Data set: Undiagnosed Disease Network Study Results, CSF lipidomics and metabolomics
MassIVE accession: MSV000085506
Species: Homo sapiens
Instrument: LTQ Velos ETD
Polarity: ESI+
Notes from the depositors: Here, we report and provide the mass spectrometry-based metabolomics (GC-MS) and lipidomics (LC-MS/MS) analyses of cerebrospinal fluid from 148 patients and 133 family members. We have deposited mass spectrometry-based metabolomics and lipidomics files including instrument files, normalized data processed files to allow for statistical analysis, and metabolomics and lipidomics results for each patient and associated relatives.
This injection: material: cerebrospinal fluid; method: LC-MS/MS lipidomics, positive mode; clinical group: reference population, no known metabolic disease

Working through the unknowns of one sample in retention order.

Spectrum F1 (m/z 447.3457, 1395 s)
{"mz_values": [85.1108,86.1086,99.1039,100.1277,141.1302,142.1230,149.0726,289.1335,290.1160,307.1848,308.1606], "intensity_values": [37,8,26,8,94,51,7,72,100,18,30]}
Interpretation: Best ion formula, uncertain: C28H47O4+. This scan alone may not settle the call. Much of the strong signal is not assigned to this ion.

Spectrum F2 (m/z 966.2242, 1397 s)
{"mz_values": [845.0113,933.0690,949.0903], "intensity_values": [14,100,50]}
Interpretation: Reads as siloxane background ion. This scan alone may not settle the call. Estimated probability 0.93.

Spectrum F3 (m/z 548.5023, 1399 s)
{"mz_values": [107.0489,149.0597,163.1116,167.0701], "intensity_values": [100,60,13,6], "ann": ["C7H7O+","C9H9O2+","C11H15O+","C9H11O3+"]}
Interpretation: [M+NH4]+ of C35H62O3; probably Irganox 1076, CCCCCCCCCCCCCCCCCCOC(=O)CCc1cc(C(C)(C)C)c(O)c(C(C)(C)C)c1 or a near isomer. Estimated probability 0.82.
Candidates for C35H62O3 [M+NH4]+, with the chance of each: Irganox 1076, CCCCCCCCCCCCCCCCCCOC(=O)CCc1cc(C(C)(C)C)c(O)c(C(C)(C)C)c1 (0.82); other (0.18)

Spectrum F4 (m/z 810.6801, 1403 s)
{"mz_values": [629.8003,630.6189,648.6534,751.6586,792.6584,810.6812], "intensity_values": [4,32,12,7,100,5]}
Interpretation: Ion formula C48H92NO8+; adduct and structure open.

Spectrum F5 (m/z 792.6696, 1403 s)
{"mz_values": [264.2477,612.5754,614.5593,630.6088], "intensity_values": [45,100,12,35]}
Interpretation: Best ion formula, uncertain: C48H90NO7+. This scan alone may not settle the call.

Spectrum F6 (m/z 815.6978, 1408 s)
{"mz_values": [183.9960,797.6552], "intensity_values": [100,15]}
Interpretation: Ion formula C47H96N2O6P+; adduct and structure open. This scan alone may not settle the call.

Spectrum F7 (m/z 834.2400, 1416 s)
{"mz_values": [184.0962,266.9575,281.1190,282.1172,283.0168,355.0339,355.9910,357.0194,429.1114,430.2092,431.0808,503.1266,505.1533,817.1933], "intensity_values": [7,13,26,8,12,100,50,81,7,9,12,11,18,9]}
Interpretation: Reads as siloxane background ion. This scan alone may not settle the call. Estimated probability 0.93.

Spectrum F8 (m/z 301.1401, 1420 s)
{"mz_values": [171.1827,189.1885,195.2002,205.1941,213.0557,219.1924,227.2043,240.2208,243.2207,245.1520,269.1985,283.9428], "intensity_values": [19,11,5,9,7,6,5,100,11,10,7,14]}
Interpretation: Best ion formula, uncertain: C16H22NaO4+. This scan alone may not settle the call.

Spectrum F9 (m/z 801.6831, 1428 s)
{"mz_values": [184.0160,783.6936], "intensity_values": [100,25], "ann": ["C7H7NO3P+",""]}
Interpretation: Best ion formula, uncertain: C46H94N2O6P+. Estimated probability 0.89.

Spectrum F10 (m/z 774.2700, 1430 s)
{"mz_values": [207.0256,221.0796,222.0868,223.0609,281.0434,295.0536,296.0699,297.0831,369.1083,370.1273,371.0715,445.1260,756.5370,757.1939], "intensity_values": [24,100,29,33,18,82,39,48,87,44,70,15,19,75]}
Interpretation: Reads as siloxane background ion. This scan alone may not settle the call. Estimated probability 0.93.

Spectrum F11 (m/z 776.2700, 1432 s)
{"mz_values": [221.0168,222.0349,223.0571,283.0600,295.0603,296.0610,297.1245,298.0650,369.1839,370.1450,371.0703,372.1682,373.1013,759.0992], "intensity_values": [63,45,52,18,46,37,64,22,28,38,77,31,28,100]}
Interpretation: Reads as siloxane background ion. This scan alone may not settle the call. Estimated probability 0.93.

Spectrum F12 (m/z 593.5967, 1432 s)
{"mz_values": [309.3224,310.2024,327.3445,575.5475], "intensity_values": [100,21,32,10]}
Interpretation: Best ion formula, uncertain: C38H77N2O2+. Much of the strong signal is not assigned to this ion.

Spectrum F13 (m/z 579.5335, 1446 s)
{"mz_values": [95.0852,96.0886,97.1009,109.1011,111.1167,123.1168,125.1324,137.1325,151.1480,221.2265,239.2369,249.2579,267.2681,579.5344], "intensity_values": [58,3,24,42,11,26,4,11,5,3,17,3,9,100], "ann": ["C7H11+","","C7H13+","C8H13+","C8H15+","C9H15+","C9H17+","C10H17+","C11H19+","C16H29+","C16H31O+","C18H33+","C18H35O+","C37H71O4+ precursor"]}
Interpretation: Best ion formula, uncertain: C37H71O4+.

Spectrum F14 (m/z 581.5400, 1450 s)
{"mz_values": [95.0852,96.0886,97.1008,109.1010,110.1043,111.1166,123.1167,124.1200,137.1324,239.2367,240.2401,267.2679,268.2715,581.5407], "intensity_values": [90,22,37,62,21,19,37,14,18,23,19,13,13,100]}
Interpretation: Best ion formula, uncertain: C37H71O4+. What was isolated is the M+2 isotope of that ion. Estimated probability 0.65.

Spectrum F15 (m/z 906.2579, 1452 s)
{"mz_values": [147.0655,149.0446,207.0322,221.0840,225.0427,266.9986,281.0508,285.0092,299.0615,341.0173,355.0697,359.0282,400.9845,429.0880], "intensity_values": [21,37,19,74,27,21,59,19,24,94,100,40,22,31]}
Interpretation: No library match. No confident formula. Small ions: 149.0446 C5H9O5+, 147.0655 C6H11O4+.

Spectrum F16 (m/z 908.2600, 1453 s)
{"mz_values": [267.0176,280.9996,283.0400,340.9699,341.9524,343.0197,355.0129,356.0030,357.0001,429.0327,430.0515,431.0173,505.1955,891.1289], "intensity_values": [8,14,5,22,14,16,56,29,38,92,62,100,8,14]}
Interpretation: Reads as siloxane background ion. This scan alone may not settle the call. Estimated probability 0.93.

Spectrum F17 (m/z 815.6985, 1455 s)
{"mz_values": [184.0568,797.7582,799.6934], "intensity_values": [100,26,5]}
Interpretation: Ion formula C47H96N2O6P+; adduct and structure open. This scan alone may not settle the call. Much of the strong signal is not assigned to this ion.

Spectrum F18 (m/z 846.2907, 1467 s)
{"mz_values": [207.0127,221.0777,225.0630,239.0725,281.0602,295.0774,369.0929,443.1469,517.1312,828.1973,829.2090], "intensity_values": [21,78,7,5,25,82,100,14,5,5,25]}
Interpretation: Reads as siloxane background ion. This scan alone may not settle the call. Estimated probability 0.93.

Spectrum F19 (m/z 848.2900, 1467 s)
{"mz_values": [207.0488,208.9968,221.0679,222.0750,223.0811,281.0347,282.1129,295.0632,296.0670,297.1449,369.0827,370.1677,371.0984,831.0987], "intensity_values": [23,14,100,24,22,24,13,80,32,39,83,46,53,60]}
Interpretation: Reads as siloxane background ion. This scan alone may not settle the call. Estimated probability 0.93.

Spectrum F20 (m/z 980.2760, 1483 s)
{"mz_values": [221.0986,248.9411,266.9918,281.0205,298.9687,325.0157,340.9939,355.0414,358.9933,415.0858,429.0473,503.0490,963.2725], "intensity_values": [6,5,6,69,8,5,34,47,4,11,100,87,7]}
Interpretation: Reads as siloxane background ion. This scan alone may not settle the call. Estimated probability 0.93.

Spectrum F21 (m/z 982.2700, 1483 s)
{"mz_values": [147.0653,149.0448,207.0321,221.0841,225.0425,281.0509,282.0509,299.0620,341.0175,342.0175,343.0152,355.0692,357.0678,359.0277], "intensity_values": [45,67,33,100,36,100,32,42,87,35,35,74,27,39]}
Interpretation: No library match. No confident formula. Small ions: 149.0448 C5H9O5+, 147.0653 C6H11O4+.

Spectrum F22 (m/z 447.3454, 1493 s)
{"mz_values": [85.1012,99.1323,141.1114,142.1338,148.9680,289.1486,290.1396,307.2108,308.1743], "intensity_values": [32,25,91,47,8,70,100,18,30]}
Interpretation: Best ion formula, uncertain: C28H47O4+. Much of the strong signal is not assigned to this ion.

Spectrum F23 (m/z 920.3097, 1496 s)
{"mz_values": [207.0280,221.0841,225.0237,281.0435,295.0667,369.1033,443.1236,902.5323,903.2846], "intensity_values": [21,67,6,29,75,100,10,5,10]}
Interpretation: Reads as siloxane background ion. This scan alone may not settle the call. Estimated probability 0.93.

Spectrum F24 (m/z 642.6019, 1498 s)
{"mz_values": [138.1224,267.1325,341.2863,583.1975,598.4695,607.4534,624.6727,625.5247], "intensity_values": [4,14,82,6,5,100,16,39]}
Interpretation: Best ion formula, uncertain: C39H80NO5+.

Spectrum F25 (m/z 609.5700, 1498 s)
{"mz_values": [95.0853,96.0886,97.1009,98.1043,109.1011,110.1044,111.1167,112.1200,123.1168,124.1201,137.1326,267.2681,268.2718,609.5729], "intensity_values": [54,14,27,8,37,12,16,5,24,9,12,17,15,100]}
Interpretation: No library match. Ranked ion formulas (unconfirmed): C41H73N2O+ (score 0.35, explains 63%). Small ions: 137.1326 C10H17+, 123.1168 C9H15+, 111.1167 C8H15+, 109.1011 C8H13+, 97.1009 C7H13+, 95.0853 C7H11+.

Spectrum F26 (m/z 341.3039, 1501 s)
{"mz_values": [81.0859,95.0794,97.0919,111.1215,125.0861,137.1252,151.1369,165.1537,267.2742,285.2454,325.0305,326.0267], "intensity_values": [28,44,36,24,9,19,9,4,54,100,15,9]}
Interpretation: Best ion formula, uncertain: C21H41O3+. This scan alone may not settle the call. Much of the strong signal is not assigned to this ion.

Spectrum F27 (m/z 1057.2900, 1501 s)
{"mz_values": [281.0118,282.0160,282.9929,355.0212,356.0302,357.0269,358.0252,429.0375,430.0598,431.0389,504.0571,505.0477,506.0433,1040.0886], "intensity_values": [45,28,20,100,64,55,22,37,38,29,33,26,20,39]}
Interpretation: Reads as siloxane background ion. This scan alone may not settle the call. Estimated probability 0.93.

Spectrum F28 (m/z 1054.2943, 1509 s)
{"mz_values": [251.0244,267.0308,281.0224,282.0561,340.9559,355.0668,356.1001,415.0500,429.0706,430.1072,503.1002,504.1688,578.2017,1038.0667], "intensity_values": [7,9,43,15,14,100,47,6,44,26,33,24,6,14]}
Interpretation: Reads as siloxane background ion. This scan alone may not settle the call. Estimated probability 0.93.

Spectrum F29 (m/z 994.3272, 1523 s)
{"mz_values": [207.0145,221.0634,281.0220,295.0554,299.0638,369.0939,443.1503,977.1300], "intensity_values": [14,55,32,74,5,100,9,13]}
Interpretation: Reads as siloxane background ion. This scan alone may not settle the call. Estimated probability 0.93.
